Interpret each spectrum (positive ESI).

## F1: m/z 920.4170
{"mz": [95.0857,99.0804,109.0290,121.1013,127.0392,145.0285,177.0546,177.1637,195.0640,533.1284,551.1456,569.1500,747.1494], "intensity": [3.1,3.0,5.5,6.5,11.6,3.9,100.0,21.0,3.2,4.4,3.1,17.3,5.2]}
Fragments with one fitting formula: 127.0392 C6H7O3+, 121.1013 C9H13+, 109.0290 C6H5O2+. tR 5.4 min.

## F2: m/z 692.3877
{"mz": [81.0341,83.0864,95.0500,111.0813,133.1015,147.1174,157.1020,165.1279,175.1119,193.1224,211.1329,267.1594,285.1696,285.2010,385.2390,459.2751,477.2841,495.2954], "intensity": [9.8,8.7,6.4,6.7,4.6,4.5,4.3,3.5,10.5,56.2,100.0,37.2,75.6,3.8,3.8,14.1,17.3,49.0], "ion": ["C5H5O+","C6H11+","C6H7O+","C7H11O+","C10H13+","C11H15+","C12H13+","","C12H15O+","C12H17O2+","C12H19O3+","C15H23O4+","C15H25O5+","","","","","C27H43O8+"]}
Likely the lipid MGDG 24:4;O4 (C33H54O14, [M+NH4]+). tR 5.9 min.

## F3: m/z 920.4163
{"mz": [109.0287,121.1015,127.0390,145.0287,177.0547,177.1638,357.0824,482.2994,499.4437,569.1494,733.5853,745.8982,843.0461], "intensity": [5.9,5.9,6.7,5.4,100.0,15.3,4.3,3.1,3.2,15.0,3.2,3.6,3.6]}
Fragments with one fitting formula: 121.1015 C9H13+, 109.0287 C6H5O2+. tR 5.4 min.

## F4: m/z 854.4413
{"mz": [81.0340,83.0862,95.0498,111.0808,133.1018,145.0495,147.1169,157.1012,175.1120,193.1223,211.1329,267.1592,285.1697,367.2253,385.2374,459.2740,477.2849,495.2951], "intensity": [8.6,7.3,4.4,5.5,3.4,3.5,6.0,5.5,11.8,56.8,100.0,36.6,84.4,3.9,5.1,23.1,26.7,69.0], "ion": ["C5H5O+","C6H11+","C6H7O+","C7H11O+","","","C11H15+","C12H13+","C12H15O+","C12H17O2+","C12H19O3+","C15H23O4+","C15H25O5+","","C24H33O4+","C27H39O6+","C27H41O7+","C27H43O8+"]}
Ion formula probably C39H68NO19+. tR 5.5 min.

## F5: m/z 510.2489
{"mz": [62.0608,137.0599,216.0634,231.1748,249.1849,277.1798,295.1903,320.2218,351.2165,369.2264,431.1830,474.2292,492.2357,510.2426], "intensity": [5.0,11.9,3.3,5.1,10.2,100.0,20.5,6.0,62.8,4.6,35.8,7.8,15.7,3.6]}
Fragments with one fitting formula: 62.0608 C2H8NO+. Tentative formulas, best first: C27H37NNaO7+ (score 0.27, explains 88%). tR 5.6 min.

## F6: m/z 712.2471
{"mz": [100.9360,109.0286,127.0395,137.9602,145.0294,177.0547,207.1033,213.0388,226.8383,426.0361,436.0378,535.7998,569.1494], "intensity": [3.3,9.0,12.8,3.4,4.4,100.0,3.2,4.9,3.4,3.7,4.2,3.5,11.2], "ion": ["","C6H5O2+","C6H7O3+","","C9H5O2+","C10H9O3+","","C9H9O6+","","","C14H14NO15+","","C25H29O15+"]}
[M+NH4]+ of C32H38O17; a weak lead is Securoside A, COc1cc(C=CC(=O)OCC2OC(OC3(CO)OC(CO)C(O)C3OC(=O)C=Cc3ccc(O)c(OC)c3)C(O)C(O)C2O)ccc1O or something close to it. tR 5.3 min.

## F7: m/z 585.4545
{"mz": [67.0550,81.0706,95.0860,107.0862,109.1019,111.1170,121.1016,123.1171,133.1012,147.1173,161.1329,256.9751,261.2228,307.2266,335.2590,493.4035,567.4411,585.4514], "intensity": [8.7,17.8,15.9,11.5,12.1,8.7,10.9,9.8,17.5,13.8,8.7,8.7,8.3,12.0,16.2,9.9,13.3,100.0], "ion": ["C5H7+","C6H9+","C7H11+","C8H11+","C8H13+","C8H15+","C9H13+","C9H15+","C10H13+","C11H15+","C12H17+","","C18H29O+","C19H31O3+","C21H35O3+","C34H53O2+","C37H59O4+","C37H61O5+ precursor"]}
Ion formula probably C37H61O5+. tR 5.9 min.

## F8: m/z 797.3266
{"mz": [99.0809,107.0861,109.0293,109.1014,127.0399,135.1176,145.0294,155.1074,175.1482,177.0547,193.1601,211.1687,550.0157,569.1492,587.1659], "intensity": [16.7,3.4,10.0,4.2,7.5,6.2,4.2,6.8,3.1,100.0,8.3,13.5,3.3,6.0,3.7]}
Fragments with one fitting formula: 155.1074 C9H15O2+, 135.1176 C10H15+, 127.0399 C6H7O3+, 109.0293 C6H5O2+, 99.0809 C6H11O+. tR 5.5 min.

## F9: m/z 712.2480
{"mz": [109.0291,127.0394,145.0286,177.0547,195.0653,213.0398,569.1505], "intensity": [7.5,12.2,3.3,100.0,4.3,3.8,15.4], "ion": ["C6H5O2+","C6H7O3+","","C10H9O3+","C10H11O4+","","C25H29O15+"]}
[M+NH4]+ of C32H38O17; a weak lead is Securoside A, COc1cc(C=CC(=O)OCC2OC(OC3(CO)OC(CO)C(O)C3OC(=O)C=Cc3ccc(O)c(OC)c3)C(O)C(O)C2O)ccc1O or something close to it. tR 5.3 min.

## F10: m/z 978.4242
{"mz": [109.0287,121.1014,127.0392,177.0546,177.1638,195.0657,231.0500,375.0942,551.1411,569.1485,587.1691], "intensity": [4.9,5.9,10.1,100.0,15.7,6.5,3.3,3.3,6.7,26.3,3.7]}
Fragments with one fitting formula: 127.0392 C6H7O3+, 121.1014 C9H13+. tR 5.4 min.

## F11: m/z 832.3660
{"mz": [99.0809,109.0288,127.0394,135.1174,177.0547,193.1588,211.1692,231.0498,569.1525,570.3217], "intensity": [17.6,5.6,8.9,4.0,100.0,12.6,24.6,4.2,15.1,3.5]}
Fragments with one fitting formula: 127.0394 C6H7O3+, 109.0288 C6H5O2+, 99.0809 C6H11O+. tR 5.5 min.

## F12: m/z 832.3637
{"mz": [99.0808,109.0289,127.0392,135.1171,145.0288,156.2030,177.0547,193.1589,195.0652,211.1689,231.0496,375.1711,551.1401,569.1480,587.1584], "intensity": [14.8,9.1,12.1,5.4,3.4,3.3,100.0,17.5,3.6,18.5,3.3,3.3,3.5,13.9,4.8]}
Fragments with one fitting formula: 135.1171 C10H15+, 127.0392 C6H7O3+, 109.0289 C6H5O2+, 99.0808 C6H11O+. tR 5.5 min.

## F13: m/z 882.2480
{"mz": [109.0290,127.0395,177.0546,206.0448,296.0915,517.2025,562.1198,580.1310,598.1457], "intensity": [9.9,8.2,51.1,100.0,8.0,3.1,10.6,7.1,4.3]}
Fragments with one fitting formula: 127.0395 C6H7O3+, 109.0290 C6H5O2+. tR 5.5 min.

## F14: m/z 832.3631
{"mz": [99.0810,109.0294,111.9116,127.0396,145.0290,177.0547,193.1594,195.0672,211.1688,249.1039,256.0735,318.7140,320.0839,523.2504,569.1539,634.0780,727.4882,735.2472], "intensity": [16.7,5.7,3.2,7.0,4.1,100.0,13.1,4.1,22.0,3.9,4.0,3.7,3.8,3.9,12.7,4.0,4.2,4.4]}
Fragments with one fitting formula: 127.0396 C6H7O3+, 109.0294 C6H5O2+, 99.0810 C6H11O+. tR 5.5 min.

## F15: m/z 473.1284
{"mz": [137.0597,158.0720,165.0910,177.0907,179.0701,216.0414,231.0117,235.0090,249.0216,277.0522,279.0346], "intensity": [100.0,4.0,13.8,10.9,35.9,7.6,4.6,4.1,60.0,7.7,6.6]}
Tentative formulas, best first: C18H26NaO13+ (score 0.09, explains 100%). tR 5.6 min.

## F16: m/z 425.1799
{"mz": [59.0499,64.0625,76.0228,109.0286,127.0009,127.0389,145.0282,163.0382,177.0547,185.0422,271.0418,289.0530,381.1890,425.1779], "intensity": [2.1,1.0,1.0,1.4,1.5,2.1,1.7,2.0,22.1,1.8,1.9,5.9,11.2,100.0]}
Mass differences fit CO2 to 381.1890. Fragments with one fitting formula: 109.0286 C6H5O2+, 59.0499 C3H7O+. tR 6.0 min.

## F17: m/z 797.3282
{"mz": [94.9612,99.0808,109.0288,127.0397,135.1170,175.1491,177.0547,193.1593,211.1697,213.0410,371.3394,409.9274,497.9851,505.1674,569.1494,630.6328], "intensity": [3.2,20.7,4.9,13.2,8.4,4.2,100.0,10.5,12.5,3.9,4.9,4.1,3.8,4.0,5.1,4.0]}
Fragments with one fitting formula: 135.1170 C10H15+, 127.0397 C6H7O3+, 99.0808 C6H11O+. tR 5.6 min.

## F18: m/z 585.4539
{"mz": [81.0706,93.0702,95.0863,107.0860,109.1016,121.1020,133.1018,135.1167,147.1172,175.1483,177.0543,233.1900,261.2218,335.2588,337.2763,511.4160,567.4398,585.4498], "intensity": [22.8,9.5,15.6,10.0,10.4,14.7,11.9,13.8,15.8,8.9,9.6,9.7,14.8,13.8,9.2,8.7,18.9,100.0], "ion": ["C6H9+","C7H9+","C7H11+","C8H11+","C8H13+","C9H13+","C10H13+","C10H15+","C11H15+","C13H19+","C10H9O3+","C16H25O+","C18H29O+","C21H35O3+","","C34H55O3+","C37H59O4+","C37H61O5+ precursor"]}
Ion formula probably C37H61O5+. tR 6.0 min.

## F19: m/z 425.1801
{"mz": [81.0343,109.0287,127.0392,145.0286,163.0389,177.0547,195.0647,245.0637,289.0530,425.1766], "intensity": [3.3,6.8,6.4,9.5,3.4,100.0,3.1,4.6,54.7,40.8], "ion": ["","C6H5O2+","C6H7O3+","C9H5O2+","","C10H9O3+","","C8H14NaO7+","C9H14NaO9+","C19H30NaO9+ precursor"]}
Likely formula C19H30O9 ([M+Na]+, ion C19H30NaO9+). This ion alone may not settle the call. tR 5.9 min.

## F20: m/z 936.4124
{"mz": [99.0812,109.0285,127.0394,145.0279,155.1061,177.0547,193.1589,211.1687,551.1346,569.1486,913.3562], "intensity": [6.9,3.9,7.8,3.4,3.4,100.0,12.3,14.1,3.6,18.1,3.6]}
Fragments with one fitting formula: 127.0394 C6H7O3+, 99.0812 C6H11O+. tR 5.3 min.

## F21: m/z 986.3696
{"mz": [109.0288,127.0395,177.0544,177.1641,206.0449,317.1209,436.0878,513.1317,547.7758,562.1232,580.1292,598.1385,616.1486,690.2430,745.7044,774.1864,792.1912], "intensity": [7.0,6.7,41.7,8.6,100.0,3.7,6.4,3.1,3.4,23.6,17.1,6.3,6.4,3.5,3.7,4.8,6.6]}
Fragments with one fitting formula: 127.0395 C6H7O3+, 109.0288 C6H5O2+. tR 5.7 min.

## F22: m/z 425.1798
{"mz": [109.0286,127.0390,145.0285,177.0546,245.0635,271.0418,289.0529,381.1847,425.1777], "intensity": [3.6,3.4,4.8,58.0,12.7,3.1,100.0,5.1,75.4], "ion": ["","","C9H5O2+","C10H9O3+","C8H14NaO7+","","C9H14NaO9+","","C19H30NaO9+ precursor"]}
Likely formula C19H30O9 ([M+Na]+, ion C19H30NaO9+). This ion alone may not settle the call. tR 5.8 min.

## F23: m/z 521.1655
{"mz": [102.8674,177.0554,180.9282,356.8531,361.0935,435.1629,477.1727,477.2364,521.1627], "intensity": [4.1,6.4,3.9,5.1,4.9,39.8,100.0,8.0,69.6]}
Tentative formulas, best first: C23H30NaO12+ (score 0.18, explains 70%). tR 5.6 min.

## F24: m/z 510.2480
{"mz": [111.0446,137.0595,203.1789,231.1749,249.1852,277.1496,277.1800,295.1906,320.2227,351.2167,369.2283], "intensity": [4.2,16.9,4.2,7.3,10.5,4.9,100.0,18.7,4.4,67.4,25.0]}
Tentative formulas, best first: C29H36NO7+ (score 0.82, explains 84%). Assuming C29H36NO7+: fragments: 351.2167 C20H31O5+, 320.2227 C19H30NO3+, 295.1906 C17H27O4+, 277.1800 C17H25O3+, 249.1852 C16H25O2+, 231.1749 C16H23O+, 203.1789 C15H23+, 137.0595 C8H9O2+, 111.0446 C6H7O2+. tR 5.5 min.

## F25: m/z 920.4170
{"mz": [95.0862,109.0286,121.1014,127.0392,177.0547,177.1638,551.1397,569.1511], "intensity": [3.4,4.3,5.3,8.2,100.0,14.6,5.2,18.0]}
Fragments with one fitting formula: 127.0392 C6H7O3+, 121.1014 C9H13+. tR 5.4 min.

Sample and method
Sample origin: Elettaria cardamomum
Instrument: Orbitrap Fusion
Setting: botanical garden, adult live plants
Material: leaf
Data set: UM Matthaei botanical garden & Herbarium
